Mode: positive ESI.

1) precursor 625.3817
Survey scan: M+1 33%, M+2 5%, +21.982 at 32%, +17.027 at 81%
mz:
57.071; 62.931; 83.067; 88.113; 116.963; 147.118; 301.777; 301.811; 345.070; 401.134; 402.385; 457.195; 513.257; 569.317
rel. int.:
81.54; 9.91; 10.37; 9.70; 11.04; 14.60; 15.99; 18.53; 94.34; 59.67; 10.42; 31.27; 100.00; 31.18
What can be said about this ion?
Low-mass fragments fit 147.118 C11H15+, 88.113 C5H14N+, 57.071 C4H9+. No confident formula. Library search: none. Retention time: 5.1 min. CE 40.

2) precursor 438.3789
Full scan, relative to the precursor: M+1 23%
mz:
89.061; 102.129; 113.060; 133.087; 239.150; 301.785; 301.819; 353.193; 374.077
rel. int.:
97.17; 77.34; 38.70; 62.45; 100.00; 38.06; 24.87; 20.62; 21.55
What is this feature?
Ion formula probably C23H52NO6+. Likely class: Organooxygen compounds. (p = 0.75). Retention time: 5.1 min. CE 40.
Annotated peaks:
  113.060 C6H9O2+
  239.150 C10H23O6+ (loss of C13H29N)

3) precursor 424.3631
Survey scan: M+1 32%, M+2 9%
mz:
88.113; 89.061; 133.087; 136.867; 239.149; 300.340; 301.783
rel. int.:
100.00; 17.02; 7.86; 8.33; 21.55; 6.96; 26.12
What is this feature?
Ion formula probably C22H50NO6+. Likely class: Organooxygen compounds. (p = 0.87). Retention time: 5.1 min. CE 40.

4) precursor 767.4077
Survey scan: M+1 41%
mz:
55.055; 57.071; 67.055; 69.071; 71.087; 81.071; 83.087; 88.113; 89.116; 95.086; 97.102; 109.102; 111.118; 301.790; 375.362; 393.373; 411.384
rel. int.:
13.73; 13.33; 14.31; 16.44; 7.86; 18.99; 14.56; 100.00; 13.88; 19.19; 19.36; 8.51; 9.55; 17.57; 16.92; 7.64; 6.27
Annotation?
Low-mass fragments fit 111.118 C8H15+, 109.102 C8H13+, 97.102 C7H13+, 95.086 C7H11+, 88.113 C5H14N+, 81.071 C6H9+, 69.071 C5H9+. No confident formula. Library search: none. Retention time: 5.1 min. CE 40.

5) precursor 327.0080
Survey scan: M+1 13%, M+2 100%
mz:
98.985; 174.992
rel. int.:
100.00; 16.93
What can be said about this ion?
Ion formula probably C9H19Cl3O4P+. Retention time: 5.1 min. CE 40.

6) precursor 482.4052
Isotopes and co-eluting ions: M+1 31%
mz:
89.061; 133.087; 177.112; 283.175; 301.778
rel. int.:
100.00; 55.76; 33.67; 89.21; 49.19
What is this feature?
Ion C25H56NO7+, likely [M+NH4]+ of C25H52O7; structure open. Likely class: Organooxygen compounds. A better scan would help confirm this. (p = 0.92). Retention time: 5.1 min. CE 40.
Candidates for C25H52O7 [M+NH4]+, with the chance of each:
  0.45 CCCCCCCCCCCCCOCCOCCOCCOCCOCCOCCO
  0.55 not listed

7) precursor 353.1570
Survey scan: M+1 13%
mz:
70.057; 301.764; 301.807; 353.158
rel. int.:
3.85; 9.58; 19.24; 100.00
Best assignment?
Ion formula probably C16H26NaO7+. This ion alone may not settle the call. Retention time: 5.1 min. CE 40.

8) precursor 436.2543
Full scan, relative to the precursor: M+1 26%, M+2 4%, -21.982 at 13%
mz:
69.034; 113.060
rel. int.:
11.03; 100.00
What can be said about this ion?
Ion C20H38NO9+, likely [M+NH4]+ of C20H34O9; structure open. Likely class: Carboxylic acids and derivatives. (p = 0.87). Retention time: 5.1 min. CE 40.
Annotated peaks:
  69.034 C4H5O+
  113.060 C6H9O2+
Candidates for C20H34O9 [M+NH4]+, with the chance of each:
  0.57 C=C(C)C(=O)OCCOCCOCCOCCOCCOCCOC(=O)C(=C)C
  0.43 not listed

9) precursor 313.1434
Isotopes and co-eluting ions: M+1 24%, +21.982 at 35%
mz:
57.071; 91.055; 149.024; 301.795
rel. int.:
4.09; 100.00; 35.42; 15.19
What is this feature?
Likely Benzyl butyl phthalate, CCCCOC(=O)c1ccccc1C(=O)OCc1ccccc1 or a close isomer (C19H20O4, [M+H]+). Likely class: Benzene and substituted derivatives. (p = 0.80). Retention time: 5.1 min. CE 40.
Annotated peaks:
  57.071 C4H9+
  91.055 C7H7+
  149.024 C8H5O3+ (loss of C11H16O)
Candidates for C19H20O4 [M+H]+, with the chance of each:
  0.80 Benzyl butyl phthalate, CCCCOC(=O)c1ccccc1C(=O)OCc1ccccc1
  0.20 not listed

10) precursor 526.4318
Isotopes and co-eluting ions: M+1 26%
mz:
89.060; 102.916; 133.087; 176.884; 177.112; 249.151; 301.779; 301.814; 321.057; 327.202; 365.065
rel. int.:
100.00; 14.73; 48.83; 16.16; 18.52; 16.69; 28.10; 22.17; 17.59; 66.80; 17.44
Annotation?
Ion C27H60NO8+, likely [M+NH4]+ of C27H56O8; structure open. A better scan would help confirm this. (p = 0.83). Retention time: 5.1 min. CE 40.
Annotated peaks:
  249.151 C15H21O3+
  327.202 C14H31O8+ (loss of C13H29N)
Candidates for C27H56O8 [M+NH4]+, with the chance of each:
  0.21 CCCCCCCCCCCCCOCCOCCOCCOCCOCCOCCOCCO
  0.05 CCCCCCCCCCCC(C)OCCOCCOCCOCCOCCOCCOCCO (in silico)
  0.74 not listed

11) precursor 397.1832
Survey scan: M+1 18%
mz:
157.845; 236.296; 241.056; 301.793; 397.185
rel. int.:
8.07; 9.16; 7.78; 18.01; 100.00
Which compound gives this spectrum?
Ion formula C18H30NaO8+; adduct and structure open. This ion alone may not settle the call. Retention time: 5.1 min. CE 40.

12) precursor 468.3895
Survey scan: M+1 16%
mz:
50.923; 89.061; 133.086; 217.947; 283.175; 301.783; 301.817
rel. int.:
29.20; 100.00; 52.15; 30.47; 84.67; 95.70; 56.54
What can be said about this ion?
Ion formula probably C24H54NO7+. Retention time: 5.2 min. CE 40.

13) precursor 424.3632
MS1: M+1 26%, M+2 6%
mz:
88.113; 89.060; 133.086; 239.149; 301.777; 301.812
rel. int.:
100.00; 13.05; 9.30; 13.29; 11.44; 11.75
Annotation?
Ion formula probably C22H50NO6+. (p = 0.89). Retention time: 5.2 min. CE 40.

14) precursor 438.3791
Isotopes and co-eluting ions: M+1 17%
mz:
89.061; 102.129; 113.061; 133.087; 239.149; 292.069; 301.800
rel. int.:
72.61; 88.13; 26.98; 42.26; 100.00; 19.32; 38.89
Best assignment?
Ion formula probably C23H52NO6+. Likely class: Organooxygen compounds. (p = 0.75). Retention time: 5.2 min. CE 40.
Annotated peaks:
  113.061 C6H9O2+

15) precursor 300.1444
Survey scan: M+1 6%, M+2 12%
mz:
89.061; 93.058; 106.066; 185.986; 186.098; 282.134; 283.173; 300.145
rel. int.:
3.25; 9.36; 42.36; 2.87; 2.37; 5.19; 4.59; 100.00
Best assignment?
Tentative formulas, best first: C14H22NO6+ (score 0.89, explains 60%). If right, neutral C14H21NO6, [M+H]+. Assuming C14H22NO6+: fragments: 106.066 C7H8N+, 89.061 C4H9O2+. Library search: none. Retention time: 5.2 min. CE 40.

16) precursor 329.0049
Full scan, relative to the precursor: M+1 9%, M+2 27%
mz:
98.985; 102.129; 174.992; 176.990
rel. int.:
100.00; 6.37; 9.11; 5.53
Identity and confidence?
Ion formula probably C9H19Cl3O4P+. What was isolated is the M+2 isotope of that ion. Retention time: 5.2 min. CE 40.

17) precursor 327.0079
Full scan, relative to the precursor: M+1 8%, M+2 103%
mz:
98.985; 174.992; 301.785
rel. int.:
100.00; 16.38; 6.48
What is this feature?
Ion formula probably C9H19Cl3O4P+. Retention time: 5.2 min. CE 40.

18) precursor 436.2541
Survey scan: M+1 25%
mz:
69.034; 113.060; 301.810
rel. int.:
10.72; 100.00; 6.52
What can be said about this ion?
[M+NH4]+ of C20H34O9; best candidate, uncertain: C=C(C)C(=O)OCCOCCOCCOCCOCCOCCOC(=O)C(=C)C. Likely class: Carboxylic acids and derivatives. (p = 0.68). Retention time: 5.2 min. CE 40.
Annotated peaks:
  69.034 C4H5O+
  113.060 C6H9O2+
Candidates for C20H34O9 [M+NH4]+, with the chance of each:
  0.68 C=C(C)C(=O)OCCOCCOCCOCCOCCOCCOC(=O)C(=C)C
  0.32 not listed

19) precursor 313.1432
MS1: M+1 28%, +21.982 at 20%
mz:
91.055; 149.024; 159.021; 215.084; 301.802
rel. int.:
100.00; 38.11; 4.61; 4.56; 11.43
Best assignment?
Likely Benzyl butyl phthalate, CCCCOC(=O)c1ccccc1C(=O)OCc1ccccc1 or a close isomer (C19H20O4, [M+H]+). Likely class: Benzene and substituted derivatives. (p = 0.81). Retention time: 5.2 min. CE 40.
Annotated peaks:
  91.055 C7H7+
  149.024 C8H5O3+ (loss of C11H16O)
Candidates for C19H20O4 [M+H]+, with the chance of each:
  0.81 Benzyl butyl phthalate, CCCCOC(=O)c1ccccc1C(=O)OCc1ccccc1
  0.19 not listed

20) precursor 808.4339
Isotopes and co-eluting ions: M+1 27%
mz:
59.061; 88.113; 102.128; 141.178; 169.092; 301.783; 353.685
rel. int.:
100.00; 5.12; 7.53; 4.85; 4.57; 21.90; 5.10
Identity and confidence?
Low-mass fragments fit 102.128 C6H16N+, 88.113 C5H14N+, 59.061 C2H7N2+. No confident formula. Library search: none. Retention time: 5.2 min. CE 40.

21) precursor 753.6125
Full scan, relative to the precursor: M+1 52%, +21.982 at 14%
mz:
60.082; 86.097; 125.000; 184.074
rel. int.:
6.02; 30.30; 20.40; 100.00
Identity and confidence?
Low-mass fragments fit 86.097 C5H12N+, 60.082 C3H10N+. Tentative formulas, best first: C40H86N2O8P+ (score 0.10, explains 83%). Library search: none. Retention time: 5.2 min. CE 40.

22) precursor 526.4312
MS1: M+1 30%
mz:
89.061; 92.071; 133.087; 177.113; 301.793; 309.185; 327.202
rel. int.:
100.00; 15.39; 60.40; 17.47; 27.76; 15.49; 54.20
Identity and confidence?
Ion C27H60NO8+, likely [M+NH4]+ of C27H56O8; structure open. Likely class: Organooxygen compounds. (p = 0.88). Retention time: 5.2 min. CE 40.
Annotated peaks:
  327.202 C14H31O8+ (loss of C13H29N)
Candidates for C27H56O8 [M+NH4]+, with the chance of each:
  0.26 CCCCCCCCCCCCCOCCOCCOCCOCCOCCOCCOCCO
  0.06 CCCCCCCCCCCC(C)OCCOCCOCCOCCOCCOCCOCCO (in silico)
  0.68 not listed

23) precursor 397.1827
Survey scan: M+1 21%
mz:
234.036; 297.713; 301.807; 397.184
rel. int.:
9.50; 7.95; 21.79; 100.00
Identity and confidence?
Ion formula C18H30NaO8+; adduct and structure open. This ion alone may not settle the call. Retention time: 5.2 min. CE 40.

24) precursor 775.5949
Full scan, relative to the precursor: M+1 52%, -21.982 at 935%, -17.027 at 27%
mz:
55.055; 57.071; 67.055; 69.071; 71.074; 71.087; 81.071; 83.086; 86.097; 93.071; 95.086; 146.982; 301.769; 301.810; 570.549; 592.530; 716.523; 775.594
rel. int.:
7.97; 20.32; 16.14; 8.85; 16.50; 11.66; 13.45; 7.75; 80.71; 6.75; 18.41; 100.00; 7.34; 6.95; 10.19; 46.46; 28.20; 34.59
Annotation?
Ion formula probably C42H84N2O8P+. This ion alone may not settle the call. (p = 0.81). Retention time: 5.2 min. CE 40.
Annotated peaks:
  55.055 C4H7+
  57.071 C4H9+
  67.055 C5H7+
  69.071 C5H9+
  71.087 C5H11+
  81.071 C6H9+
  83.086 C6H11+
  86.097 C5H12N+
  93.071 C7H9+
  95.086 C7H11+
  570.549 C35H72NO4+
  775.594 C42H84N2O8P+ precursor

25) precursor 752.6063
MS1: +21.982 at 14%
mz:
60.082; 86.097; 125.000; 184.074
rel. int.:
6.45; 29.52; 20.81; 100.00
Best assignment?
Low-mass fragments fit 86.097 C5H12N+, 60.082 C3H10N+. No confident formula. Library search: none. Retention time: 5.2 min. CE 40.

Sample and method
Mass spectrometer: Thermo Q Exactive HF hybrid Orbitrap
Study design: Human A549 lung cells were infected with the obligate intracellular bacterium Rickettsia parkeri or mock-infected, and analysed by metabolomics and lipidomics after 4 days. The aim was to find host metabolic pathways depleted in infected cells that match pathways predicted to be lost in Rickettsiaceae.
This injection: run type: blank
Study: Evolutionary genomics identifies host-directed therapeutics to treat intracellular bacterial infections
